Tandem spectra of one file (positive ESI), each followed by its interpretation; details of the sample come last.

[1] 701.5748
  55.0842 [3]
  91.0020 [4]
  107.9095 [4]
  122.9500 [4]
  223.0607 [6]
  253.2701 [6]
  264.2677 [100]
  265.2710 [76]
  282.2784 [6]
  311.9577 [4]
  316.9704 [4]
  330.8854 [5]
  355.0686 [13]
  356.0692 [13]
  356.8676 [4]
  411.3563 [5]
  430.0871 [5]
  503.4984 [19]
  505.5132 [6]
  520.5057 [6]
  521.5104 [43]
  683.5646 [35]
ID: Precursor loses H2O to 683.5646, C6H12O6 to 521.5104. No confident formula. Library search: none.

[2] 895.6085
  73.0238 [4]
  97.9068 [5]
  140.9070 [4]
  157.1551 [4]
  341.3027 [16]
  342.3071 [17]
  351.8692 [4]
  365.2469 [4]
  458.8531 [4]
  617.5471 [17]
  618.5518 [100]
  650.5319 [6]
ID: The ion is C46H89NO13P+. The selected precursor is its M+1 isotope peak.

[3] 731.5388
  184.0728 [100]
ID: Best ion formula, uncertain: C40H77NO8P+.

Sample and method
Source: Homo sapiens
Instrument: Thermo Q Exactive Orbitrap
Genotype: empty vector control
Material: prostate cancer cells
Extract: butanol-methanol 1:1
Strain: CWR22res
Run details: condition: CWR22res_EV; chromatography: Reversed phase; Acquity CSH C18 (100 x 2.1mm, 1.7um)
Study: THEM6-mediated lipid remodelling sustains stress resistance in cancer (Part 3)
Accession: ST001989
